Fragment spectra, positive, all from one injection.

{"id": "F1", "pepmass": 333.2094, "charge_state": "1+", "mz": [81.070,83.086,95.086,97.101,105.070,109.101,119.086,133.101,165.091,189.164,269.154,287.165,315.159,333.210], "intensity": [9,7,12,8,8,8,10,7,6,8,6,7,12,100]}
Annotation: Fragments with one fitting formula: 119.086 C9H11+, 109.101 C8H13+, 105.070 C8H9+, 97.101 C7H13+, 95.086 C7H11+, 83.086 C6H11+, 81.070 C6H9+. Formula: undetermined. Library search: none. Elutes at 373 s.

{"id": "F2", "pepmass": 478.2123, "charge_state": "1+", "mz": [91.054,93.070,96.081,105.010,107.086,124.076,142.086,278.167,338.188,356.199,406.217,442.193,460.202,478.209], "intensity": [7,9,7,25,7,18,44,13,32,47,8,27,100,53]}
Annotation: Mass differences fit H2O to 460.202. Fragments with one fitting formula: 142.086 C7H12NO2+, 124.076 C7H10NO+, 107.086 C8H11+, 96.081 C6H10N+, 93.070 C7H9+, 91.054 C7H7+. Formula: undetermined. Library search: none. Elutes at 373 s.

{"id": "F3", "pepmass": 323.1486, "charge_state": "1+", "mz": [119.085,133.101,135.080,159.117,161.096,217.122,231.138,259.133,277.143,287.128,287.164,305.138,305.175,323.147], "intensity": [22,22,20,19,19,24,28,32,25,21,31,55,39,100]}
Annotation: Likely formula C17H22O6 ([M+H]+, ion C17H23O6+). Confidence 0.89. Elutes at 374 s.
Assigned peaks: 119.085 C9H11+; 135.080 C9H11O+ loss of C8H12O5; 159.117 C12H15+ loss of C5H8O6; 161.096 C11H13O+ loss of C6H10O5; 217.122 C14H17O2+ loss of C3H6O4; 231.138 C15H19O2+ loss of C2H4O4; 259.133 C16H19O3+ loss of CH2O2 + H2O; 277.143 C16H21O4+ loss of CH2O2; 287.128 C17H19O4+ loss of 2 H2O; 305.138 C17H21O5+ loss of H2O; 323.147 precursor

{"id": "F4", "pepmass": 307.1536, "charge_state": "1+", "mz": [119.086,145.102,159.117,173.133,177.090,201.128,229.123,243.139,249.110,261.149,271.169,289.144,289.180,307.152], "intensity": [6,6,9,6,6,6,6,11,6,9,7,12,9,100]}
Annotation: Likely formula C17H22O5 ([M+H]+, ion C17H23O5+). Confidence 0.79. Elutes at 380 s.
Assigned peaks: 119.086 C9H11+ loss of C8H12O5; 159.117 C12H15+ loss of C5H8O5; 173.133 C13H17+ loss of C4H6O5; 201.128 C14H17O+ loss of C3H6O4; 229.123 C15H17O2+ loss of C2H6O3; 243.139 C16H19O2+ loss of CH2O2 + H2O; 261.149 C16H21O3+ loss of CH2O2; 289.144 C17H21O4+ loss of H2O; 307.152 precursor

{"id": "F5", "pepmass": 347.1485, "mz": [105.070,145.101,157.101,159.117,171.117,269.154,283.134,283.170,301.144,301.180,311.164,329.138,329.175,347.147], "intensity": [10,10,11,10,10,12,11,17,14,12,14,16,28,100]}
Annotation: Mass differences fit H2O to 329.138, CH2O2 to 301.144, CH2O2 + H2O to 283.134, C6H8O6 to 171.117. Fragments with one fitting formula: 171.117 C13H15+, 159.117 C12H15+, 157.101 C12H13+, 105.070 C8H9+. Formula: undetermined. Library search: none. Elutes at 382 s.

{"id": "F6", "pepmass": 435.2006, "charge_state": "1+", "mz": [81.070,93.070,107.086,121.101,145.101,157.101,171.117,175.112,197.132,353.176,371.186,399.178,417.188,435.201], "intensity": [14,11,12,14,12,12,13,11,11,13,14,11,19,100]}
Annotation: The ion is C23H31O8+. This scan alone may not settle the call. Confidence 0.92. Elutes at 386 s.
Assigned peaks: 81.070 C6H9+; 93.070 C7H9+; 107.086 C8H11+; 121.101 C9H13+; 157.101 C12H13+; 171.117 C13H15+; 175.112 C12H15O+; 197.132 C15H17+; 353.176 C22H25O4+ loss of CH6O4; 371.186 C22H27O5+ loss of CH2O2 + H2O; 435.201 precursor

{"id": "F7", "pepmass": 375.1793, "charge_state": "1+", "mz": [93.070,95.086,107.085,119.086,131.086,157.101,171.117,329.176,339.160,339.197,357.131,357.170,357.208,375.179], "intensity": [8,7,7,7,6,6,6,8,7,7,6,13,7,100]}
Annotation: The ion is C21H27O6+. This scan alone may not settle the call. Confidence 0.96. Elutes at 389 s.
Assigned peaks: 93.070 C7H9+; 95.086 C7H11+; 107.085 C8H11+; 119.086 C9H11+; 131.086 C10H11+; 157.101 C12H13+; 171.117 C13H15+; 329.176 C20H25O4+ loss of CH2O2; 339.160 C21H23O4+ loss of 2 H2O; 357.170 C21H25O5+ loss of H2O; 375.179 precursor

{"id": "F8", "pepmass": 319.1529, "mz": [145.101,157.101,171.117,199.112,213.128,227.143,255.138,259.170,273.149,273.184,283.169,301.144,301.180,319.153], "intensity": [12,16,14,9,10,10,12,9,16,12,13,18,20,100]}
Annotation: The ion is C18H23O5+. Confidence 1.00. Elutes at 390 s.
Assigned peaks: 157.101 C12H13+ loss of C6H10O5; 171.117 C13H15+ loss of C5H8O5; 199.112 C14H15O+ loss of C4H8O4; 213.128 C15H17O+ loss of C3H6O4; 227.143 C16H19O+ loss of C2H4O4; 255.138 C17H19O2+ loss of CH2O2 + H2O; 273.149 C17H21O3+ loss of CH2O2; 301.144 C18H21O4+ loss of H2O; 319.153 precursor

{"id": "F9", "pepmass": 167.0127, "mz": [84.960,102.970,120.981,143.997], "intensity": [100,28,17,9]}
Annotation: Likely inorganic or metal-containing ion. Confidence 0.80. Elutes at 391 s.

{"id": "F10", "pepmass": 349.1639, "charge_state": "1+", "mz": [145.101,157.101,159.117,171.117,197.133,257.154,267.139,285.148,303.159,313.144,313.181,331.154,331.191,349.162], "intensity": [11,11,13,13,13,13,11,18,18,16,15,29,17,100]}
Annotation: Mass differences fit H2O to 331.154, 2 H2O to 313.144, CH2O2 to 303.159, CH2O2 + H2O to 285.148. Formula candidates: C19H25O6+ 0.88. Top candidate: [M+H]+ of C19H24O6. Assuming C19H25O6+: peaks explained: 331.154 C19H23O5+, 313.144 C19H21O4+, 303.159 C18H23O4+, 285.148 C18H21O3+, 257.154 C17H21O2+, 197.133 C15H17+, 171.117 C13H15+, 159.117 C12H15+, 157.101 C12H13+. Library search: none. Elutes at 392 s.

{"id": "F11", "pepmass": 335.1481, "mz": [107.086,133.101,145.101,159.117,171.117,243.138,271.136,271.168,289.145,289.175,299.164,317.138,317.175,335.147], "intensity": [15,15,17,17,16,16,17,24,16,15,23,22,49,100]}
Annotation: Mass differences fit H2O to 317.138, C6H8O6 to 159.117. Fragments with one fitting formula: 171.117 C13H15+, 159.117 C12H15+, 107.086 C8H11+. Formula: undetermined. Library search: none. Elutes at 393 s.

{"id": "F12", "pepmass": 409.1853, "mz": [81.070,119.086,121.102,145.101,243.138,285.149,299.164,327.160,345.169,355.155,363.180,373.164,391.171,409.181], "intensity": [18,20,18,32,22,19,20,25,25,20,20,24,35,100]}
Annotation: Ion formula probably C21H29O8+. Confidence 0.84. Elutes at 393 s.
Assigned peaks: 81.070 C6H9+; 119.086 C9H11+; 121.102 C9H13+; 243.138 C16H19O2+ loss of C5H10O6; 285.149 C18H21O3+ loss of C3H8O5; 299.164 C19H23O3+ loss of C2H6O5; 327.160 C20H23O4+ loss of CH6O4; 345.169 C20H25O5+ loss of CH2O2 + H2O; 355.155 C21H23O5+ loss of 3 H2O; 363.180 C20H27O6+ loss of CH2O2; 373.164 C21H25O6+ loss of 2 H2O

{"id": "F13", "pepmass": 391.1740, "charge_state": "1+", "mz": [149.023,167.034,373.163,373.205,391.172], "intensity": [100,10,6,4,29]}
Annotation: Likely formula C21H26O7 ([M+H]+, ion C21H27O7+). Confidence 0.81. Elutes at 394 s.
Assigned peaks: 149.023 C8H5O3+; 167.034 C8H7O4+; 391.172 precursor

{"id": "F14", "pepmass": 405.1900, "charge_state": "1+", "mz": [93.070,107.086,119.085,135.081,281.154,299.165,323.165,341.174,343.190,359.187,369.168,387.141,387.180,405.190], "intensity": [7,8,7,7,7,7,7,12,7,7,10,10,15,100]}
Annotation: Likely formula C22H28O7 ([M+H]+, ion C22H29O7+). Confidence 0.85. Elutes at 395 s.
Assigned peaks: 93.070 C7H9+; 107.086 C8H11+; 119.085 C9H11+; 135.081 C9H11O+; 281.154 C19H21O2+ loss of C3H8O5; 299.165 C19H23O3+ loss of C3H6O4; 341.174 C21H25O4+ loss of CH2O2 + H2O; 343.190 C21H27O4+ loss of CH2O3; 387.180 C22H27O6+ loss of H2O; 405.190 precursor

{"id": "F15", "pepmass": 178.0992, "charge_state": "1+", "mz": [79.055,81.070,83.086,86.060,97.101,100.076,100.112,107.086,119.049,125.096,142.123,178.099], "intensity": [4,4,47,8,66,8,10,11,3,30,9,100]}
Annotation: [M+H]+ of C8H16ClNO; best candidate, uncertain: 8-chlorooctanamide, NC(=O)CCCCCCCCl. Likely class: Fatty Acyls. Confidence 0.64. Elutes at 398 s.
Possible structures for C8H16ClNO [M+H]+ (probability): 8-chlorooctanamide, NC(=O)CCCCCCCCl, p=64%; not listed, p=36%
Assigned peaks: 79.055 C6H7+ loss of C2H10ClNO; 81.070 C6H9+ loss of C2H8ClNO; 83.086 C6H11+ loss of C2H6ClNO; 86.060 C4H8NO+ loss of C4H9Cl; 97.101 C7H13+ loss of CH4ClNO; 100.076 C5H10NO+ loss of C3H7Cl; 100.112 C6H14N+ loss of C2H3ClO; 142.123 C8H16NO+ loss of HCl; 178.099 precursor

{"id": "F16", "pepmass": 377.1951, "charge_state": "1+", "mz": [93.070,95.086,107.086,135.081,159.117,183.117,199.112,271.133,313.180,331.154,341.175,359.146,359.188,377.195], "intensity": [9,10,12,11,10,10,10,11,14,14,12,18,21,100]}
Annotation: Likely formula C21H28O6 ([M+H]+, ion C21H29O6+). Confidence 0.89. Elutes at 401 s.
Assigned peaks: 93.070 C7H9+; 95.086 C7H11+; 107.086 C8H11+; 135.081 C9H11O+; 159.117 C12H15+; 183.117 C14H15+ loss of C7H14O6; 199.112 C14H15O+ loss of C7H14O5; 271.133 C17H19O3+ loss of C4H10O3; 313.180 C20H25O3+ loss of CH2O2 + H2O; 331.154 C19H23O5+ loss of C2H6O; 341.175 C21H25O4+ loss of 2 H2O; 377.195 precursor

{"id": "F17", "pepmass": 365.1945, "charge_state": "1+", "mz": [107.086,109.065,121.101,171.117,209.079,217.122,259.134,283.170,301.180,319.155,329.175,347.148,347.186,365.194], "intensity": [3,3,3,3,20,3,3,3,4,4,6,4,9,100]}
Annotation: Likely formula C20H28O6 ([M+H]+, ion C20H29O6+). This scan alone may not settle the call. Confidence 0.82. Elutes at 405 s.
Assigned peaks: 107.086 C8H11+; 109.065 C7H9O+; 121.101 C9H13+; 171.117 C13H15+ loss of C7H14O6; 217.122 C14H17O2+ loss of C6H12O4; 283.170 C19H23O2+ loss of CH6O4; 301.180 C19H25O3+ loss of CH2O2 + H2O; 319.155 C18H23O5+ loss of C2H6O; 329.175 C20H25O4+ loss of 2 H2O; 347.186 C20H27O5+ loss of H2O; 365.194 precursor

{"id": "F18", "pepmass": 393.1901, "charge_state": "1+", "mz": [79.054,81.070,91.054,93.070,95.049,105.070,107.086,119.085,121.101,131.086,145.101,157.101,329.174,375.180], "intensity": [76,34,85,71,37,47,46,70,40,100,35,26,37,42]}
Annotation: Likely formula C21H28O7 ([M+H]+, ion C21H29O7+). Confidence 0.86. Elutes at 407 s.
Assigned peaks: 79.054 C6H7+; 81.070 C6H9+; 91.054 C7H7+; 93.070 C7H9+; 95.049 C6H7O+; 105.070 C8H9+; 107.086 C8H11+; 119.085 C9H11+; 121.101 C9H13+; 131.086 C10H11+; 157.101 C12H13+; 329.174 C20H25O4+ loss of CH2O2 + H2O; 375.180 C21H27O6+ loss of H2O

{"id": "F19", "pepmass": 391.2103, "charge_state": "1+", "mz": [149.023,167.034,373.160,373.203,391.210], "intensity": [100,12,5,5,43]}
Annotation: Likely formula C22H30O6 ([M+H]+, ion C22H31O6+). Confidence 0.87. Elutes at 408 s.
Assigned peaks: 149.023 C8H5O3+; 167.034 C8H7O4+; 391.210 precursor

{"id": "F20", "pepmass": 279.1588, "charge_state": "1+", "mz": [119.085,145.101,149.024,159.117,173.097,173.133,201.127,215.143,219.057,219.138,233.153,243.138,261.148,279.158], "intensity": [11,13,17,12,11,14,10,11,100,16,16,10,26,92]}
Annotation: Likely formula C16H22O4 ([M+H]+, ion C16H23O4+). This scan alone may not settle the call. Confidence 0.76. Elutes at 409 s.
Assigned peaks: 119.085 C9H11+ loss of C7H12O4; 149.024 C8H5O3+ loss of C8H18O; 159.117 C12H15+ loss of C4H8O4; 173.097 C12H13O+ loss of C4H10O3; 173.133 C13H17+ loss of C3H6O4; 201.127 C14H17O+ loss of C2H6O3; 215.143 C15H19O+ loss of CH2O2 + H2O; 219.138 C14H19O2+ loss of C2H4O2; 233.153 C15H21O2+ loss of CH2O2; 243.138 C16H19O2+ loss of 2 H2O; 261.148 C16H21O3+ loss of H2O; 279.158 precursor

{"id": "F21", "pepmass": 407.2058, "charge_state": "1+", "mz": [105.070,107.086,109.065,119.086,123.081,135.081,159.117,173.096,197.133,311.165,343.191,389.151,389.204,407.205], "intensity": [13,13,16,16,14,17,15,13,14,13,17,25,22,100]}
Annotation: Likely formula C22H30O7 ([M+H]+, ion C22H31O7+). This scan alone may not settle the call. Confidence 0.79. Elutes at 410 s.
Assigned peaks: 105.070 C8H9+; 107.086 C8H11+; 109.065 C7H9O+; 119.086 C9H11+; 123.081 C8H11O+; 135.081 C9H11O+; 159.117 C12H15+; 173.096 C12H13O+; 197.133 C15H17+; 343.191 C21H27O4+ loss of CH2O2 + H2O; 407.205 precursor

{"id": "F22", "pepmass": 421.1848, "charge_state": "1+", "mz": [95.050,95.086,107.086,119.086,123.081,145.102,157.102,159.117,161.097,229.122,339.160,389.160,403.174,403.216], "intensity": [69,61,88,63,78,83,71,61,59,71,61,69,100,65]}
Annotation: Ion formula probably C22H29O8+. This scan alone may not settle the call. Confidence 0.89. Elutes at 411 s.
Assigned peaks: 95.050 C6H7O+; 95.086 C7H11+; 107.086 C8H11+; 119.086 C9H11+; 123.081 C8H11O+; 157.102 C12H13+; 159.117 C12H15+; 161.097 C11H13O+; 229.122 C15H17O2+ loss of C7H12O6; 339.160 C21H23O4+ loss of CH6O4; 389.160 C21H25O7+ loss of CH4O

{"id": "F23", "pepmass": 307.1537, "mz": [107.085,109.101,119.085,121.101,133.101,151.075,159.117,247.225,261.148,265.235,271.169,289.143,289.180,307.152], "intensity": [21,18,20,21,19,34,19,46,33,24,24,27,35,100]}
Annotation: Likely formula C17H22O5 ([M+H]+, ion C17H23O5+). Confidence 0.77. Elutes at 412 s.
Possible structures for C17H22O5 [M+H]+ (probability): Tenulin, CC1CC2OC(=O)C3(C)C2C(OC3(C)O)C2(C)C(=O)C=CC12, p=9%; Arnicolide A, CC(=O)OC1C2C(CC(C)C3C=CC(=O)C31C)OC(=O)C2C, p=4%; not listed, p=87%
Assigned peaks: 107.085 C8H11+; 109.101 C8H13+ loss of C9H10O5; 119.085 C9H11+ loss of C8H12O5; 121.101 C9H13+ loss of C8H10O5; 151.075 C9H11O2+ loss of C8H12O3; 159.117 C12H15+ loss of C5H8O5; 261.148 C16H21O3+ loss of CH2O2; 289.143 C17H21O4+ loss of H2O; 307.152 precursor

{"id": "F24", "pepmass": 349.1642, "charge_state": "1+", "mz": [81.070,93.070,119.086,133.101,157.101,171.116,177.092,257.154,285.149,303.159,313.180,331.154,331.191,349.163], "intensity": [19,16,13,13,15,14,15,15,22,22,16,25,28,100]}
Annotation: Likely formula C19H24O6 ([M+H]+, ion C19H25O6+). Confidence 0.84. Elutes at 412 s.
Assigned peaks: 81.070 C6H9+; 93.070 C7H9+; 119.086 C9H11+; 157.101 C12H13+ loss of C7H12O6; 171.116 C13H15+ loss of C6H10O6; 177.092 C11H13O2+ loss of C8H12O4; 257.154 C17H21O2+ loss of C2H4O4; 285.149 C18H21O3+ loss of CH2O2 + H2O; 303.159 C18H23O4+ loss of CH2O2; 331.154 C19H23O5+ loss of H2O; 349.163 precursor

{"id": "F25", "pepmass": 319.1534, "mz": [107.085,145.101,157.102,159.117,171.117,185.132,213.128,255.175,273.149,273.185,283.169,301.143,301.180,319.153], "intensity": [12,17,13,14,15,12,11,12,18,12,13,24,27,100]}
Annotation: The ion is C18H23O5+. Confidence 1.00. Elutes at 414 s.
Assigned peaks: 107.085 C8H11+; 157.102 C12H13+ loss of C6H10O5; 159.117 C12H15+ loss of C6H8O5; 171.117 C13H15+ loss of C5H8O5; 185.132 C14H17+ loss of C4H6O5; 213.128 C15H17O+ loss of C3H6O4; 273.149 C17H21O3+ loss of CH2O2; 301.143 C18H21O4+ loss of H2O; 319.153 precursor

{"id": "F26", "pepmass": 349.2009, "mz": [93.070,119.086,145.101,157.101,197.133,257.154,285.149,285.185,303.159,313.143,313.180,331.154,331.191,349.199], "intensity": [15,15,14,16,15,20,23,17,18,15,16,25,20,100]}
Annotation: The ion is C20H29O5+. Confidence 0.99. Elutes at 414 s.
Possible structures for C20H28O5 [M+H]+ (probability): Tricholomalide A, C=C1COC2C3C(=O)CC(C(C)C)C3(C)CC3OC(=O)CC3(C)C12O, p=7%; CC(C)C12C=C3C(O)CC4C5(C)CCC(OC5=O)C4(C)C3(CC1)OO2, p=5%; not listed, p=88%
Assigned peaks: 93.070 C7H9+; 119.086 C9H11+; 157.101 C12H13+ loss of C8H16O5; 197.133 C15H17+ loss of C5H12O5; 257.154 C17H21O2+ loss of C3H8O3; 285.149 C18H21O3+ loss of C2H8O2; 285.185 C19H25O2+ loss of CH2O2 + H2O; 303.159 C18H23O4+ loss of C2H6O; 313.180 C20H25O3+ loss of 2 H2O; 331.191 C20H27O4+ loss of H2O; 349.199 precursor

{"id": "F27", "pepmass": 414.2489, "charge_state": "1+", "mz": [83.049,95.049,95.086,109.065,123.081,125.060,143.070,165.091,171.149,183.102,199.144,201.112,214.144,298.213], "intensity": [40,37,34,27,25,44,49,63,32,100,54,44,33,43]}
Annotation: Likely formula C21H35NO7 ([M+H]+, ion C21H36NO7+). Confidence 0.89. Elutes at 417 s.
Assigned peaks: 83.049 C5H7O+; 95.049 C6H7O+; 95.086 C7H11+; 109.065 C7H9O+; 123.081 C8H11O+; 125.060 C7H9O2+; 143.070 C7H11O3+; 165.091 C10H13O2+; 183.102 C10H15O3+; 201.112 C10H17O4+; 214.144 C11H20NO3+

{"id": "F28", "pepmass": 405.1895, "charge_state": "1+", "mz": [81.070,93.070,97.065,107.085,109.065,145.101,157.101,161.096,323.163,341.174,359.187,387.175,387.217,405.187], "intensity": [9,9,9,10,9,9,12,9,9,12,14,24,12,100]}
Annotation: Mass differences fit CH2O2 + H2O to 341.174. Fragments with one fitting formula: 157.101 C12H13+, 109.065 C7H9O+, 107.085 C8H11+, 97.065 C6H9O+, 93.070 C7H9+, 81.070 C6H9+. Formula: undetermined. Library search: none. Elutes at 424 s.

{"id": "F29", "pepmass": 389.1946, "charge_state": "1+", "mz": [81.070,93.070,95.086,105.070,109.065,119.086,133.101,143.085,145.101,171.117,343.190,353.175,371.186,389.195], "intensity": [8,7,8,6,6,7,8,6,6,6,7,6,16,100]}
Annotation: Ion formula probably C22H29O6+. This scan alone may not settle the call. Confidence 0.87. Elutes at 424 s.
Possible structures for C22H28O6 [M+H]+ (probability): Quassin, COC1=CC(C)C2CC3OC(=O)CC4C(C)=C(OC)C(=O)C(C2(C)C1=O)C34C, p=13%; CC12CCC(=O)C=C1CCC1C2C(=O)CC2(C)C1CCC21OC(=O)C(O)C1O, p=5%; COC1=CC(C)C2CC3OC(=O)C=C4C(C)C5OCOC5C(C43C)C2(C)C1=O, p=5%; not listed, p=77%
Assigned peaks: 81.070 C6H9+; 93.070 C7H9+; 95.086 C7H11+; 105.070 C8H9+; 109.065 C7H9O+; 119.086 C9H11+; 143.085 C11H11+; 171.117 C13H15+; 343.190 C21H27O4+ loss of CH2O2; 353.175 C22H25O4+ loss of 2 H2O; 371.186 C22H27O5+ loss of H2O; 389.195 precursor

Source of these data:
Source given for the study: environmental samples
MS platform: Q Exactive
Method: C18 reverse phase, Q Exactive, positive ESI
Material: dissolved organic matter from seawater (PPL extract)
Extract: solid phase extraction (PPL), methanol
Dataset: Lab ETNP 2017 and 2018
Accession: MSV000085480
